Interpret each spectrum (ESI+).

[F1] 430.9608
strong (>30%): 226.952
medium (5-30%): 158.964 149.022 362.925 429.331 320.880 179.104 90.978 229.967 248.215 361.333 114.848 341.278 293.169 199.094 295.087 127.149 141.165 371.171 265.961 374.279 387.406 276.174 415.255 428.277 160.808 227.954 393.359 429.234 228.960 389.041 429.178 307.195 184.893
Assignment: Reads as inorganic or metal-containing ion. A better scan would help confirm this. Elutes at 11.0 min.

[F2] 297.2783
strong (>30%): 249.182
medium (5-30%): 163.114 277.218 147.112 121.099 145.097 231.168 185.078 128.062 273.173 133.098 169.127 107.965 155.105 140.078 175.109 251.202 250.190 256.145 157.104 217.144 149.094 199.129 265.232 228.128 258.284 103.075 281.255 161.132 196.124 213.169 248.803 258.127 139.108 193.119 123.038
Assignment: Best ion formula, uncertain: C19H37O2+. A better scan would help confirm this. Elutes at 6.9 min.

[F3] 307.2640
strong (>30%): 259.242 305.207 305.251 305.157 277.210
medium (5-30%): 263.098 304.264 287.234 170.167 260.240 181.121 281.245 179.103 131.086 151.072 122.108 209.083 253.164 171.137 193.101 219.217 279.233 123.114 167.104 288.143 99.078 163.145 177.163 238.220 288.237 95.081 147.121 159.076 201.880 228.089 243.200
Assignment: Best ion formula, uncertain: C20H35O2+. Elutes at 8.0 min.

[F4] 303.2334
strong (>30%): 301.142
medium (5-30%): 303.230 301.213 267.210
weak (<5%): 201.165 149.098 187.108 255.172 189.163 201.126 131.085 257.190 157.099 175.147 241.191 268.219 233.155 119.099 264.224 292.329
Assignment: Best ion formula, uncertain: C20H31O2+. Elutes at 6.3 min.

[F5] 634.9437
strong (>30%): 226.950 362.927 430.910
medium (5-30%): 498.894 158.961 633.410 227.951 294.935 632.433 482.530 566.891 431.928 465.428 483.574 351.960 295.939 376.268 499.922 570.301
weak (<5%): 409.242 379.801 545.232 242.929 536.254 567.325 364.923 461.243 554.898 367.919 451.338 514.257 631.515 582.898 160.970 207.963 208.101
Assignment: Reads as inorganic or metal-containing ion. Elutes at 11.7 min.

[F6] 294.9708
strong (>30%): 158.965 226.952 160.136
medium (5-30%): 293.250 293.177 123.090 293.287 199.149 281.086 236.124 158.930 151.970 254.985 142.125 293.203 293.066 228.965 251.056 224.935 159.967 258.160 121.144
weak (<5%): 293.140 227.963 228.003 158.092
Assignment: Reads as inorganic or metal-containing ion. Elutes at 11.9 min.

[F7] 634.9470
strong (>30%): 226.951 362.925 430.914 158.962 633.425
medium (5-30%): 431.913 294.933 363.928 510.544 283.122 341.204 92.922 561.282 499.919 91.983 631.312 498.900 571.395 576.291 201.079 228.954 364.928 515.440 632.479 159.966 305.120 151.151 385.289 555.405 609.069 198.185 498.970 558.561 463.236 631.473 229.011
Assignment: Reads as inorganic or metal-containing ion. Elutes at 11.2 min.

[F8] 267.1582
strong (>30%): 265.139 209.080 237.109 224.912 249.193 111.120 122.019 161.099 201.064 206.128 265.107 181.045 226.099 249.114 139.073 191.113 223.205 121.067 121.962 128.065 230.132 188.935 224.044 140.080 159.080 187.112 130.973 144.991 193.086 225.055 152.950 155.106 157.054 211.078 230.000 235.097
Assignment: Best ion formula, uncertain: C15H23O4+. A better scan would help confirm this. Elutes at 2.8 min.

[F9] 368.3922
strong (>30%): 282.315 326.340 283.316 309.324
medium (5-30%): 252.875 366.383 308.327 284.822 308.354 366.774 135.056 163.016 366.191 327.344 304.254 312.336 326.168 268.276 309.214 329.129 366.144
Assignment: Best ion formula, uncertain: C24H50NO+. A better scan would help confirm this. Elutes at 11.4 min.

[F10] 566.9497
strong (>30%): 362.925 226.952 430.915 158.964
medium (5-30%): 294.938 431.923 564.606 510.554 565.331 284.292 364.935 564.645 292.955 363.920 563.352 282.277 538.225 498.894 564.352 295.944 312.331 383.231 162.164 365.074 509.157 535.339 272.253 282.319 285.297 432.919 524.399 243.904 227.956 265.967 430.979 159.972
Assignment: Reads as inorganic or metal-containing ion. Elutes at 12.1 min.

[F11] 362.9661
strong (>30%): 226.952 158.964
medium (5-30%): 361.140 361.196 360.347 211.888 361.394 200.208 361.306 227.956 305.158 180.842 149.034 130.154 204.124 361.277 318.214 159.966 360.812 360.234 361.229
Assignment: Reads as inorganic or metal-containing ion. Elutes at 11.1 min.

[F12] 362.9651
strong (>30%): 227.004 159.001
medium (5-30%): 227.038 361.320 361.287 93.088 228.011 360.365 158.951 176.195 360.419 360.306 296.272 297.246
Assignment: Reads as inorganic or metal-containing ion. A better scan would help confirm this. Elutes at 12.2 min.

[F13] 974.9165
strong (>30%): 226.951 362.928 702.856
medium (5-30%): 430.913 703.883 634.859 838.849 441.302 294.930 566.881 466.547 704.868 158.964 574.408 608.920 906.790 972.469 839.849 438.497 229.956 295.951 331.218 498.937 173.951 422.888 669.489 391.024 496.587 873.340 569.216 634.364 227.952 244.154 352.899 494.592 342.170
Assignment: Best ion formula, uncertain: C62H120NO6+. Much of the strong signal is not assigned to this ion. Elutes at 11.9 min.

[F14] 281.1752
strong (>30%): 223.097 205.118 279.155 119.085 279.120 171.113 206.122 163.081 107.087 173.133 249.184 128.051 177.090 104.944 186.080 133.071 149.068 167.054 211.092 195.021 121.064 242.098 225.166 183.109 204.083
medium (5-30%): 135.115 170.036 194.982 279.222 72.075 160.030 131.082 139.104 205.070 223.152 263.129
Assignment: Best ion formula, uncertain: C16H25O4+. Elutes at 3.0 min.

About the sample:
Source: Cyanobacteria
MS platform: maXis
Preparation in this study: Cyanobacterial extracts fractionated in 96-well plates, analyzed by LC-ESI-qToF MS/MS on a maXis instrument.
Method: LC-ESI-qToF MS/MS, maXis
Title: Cyanobacteria
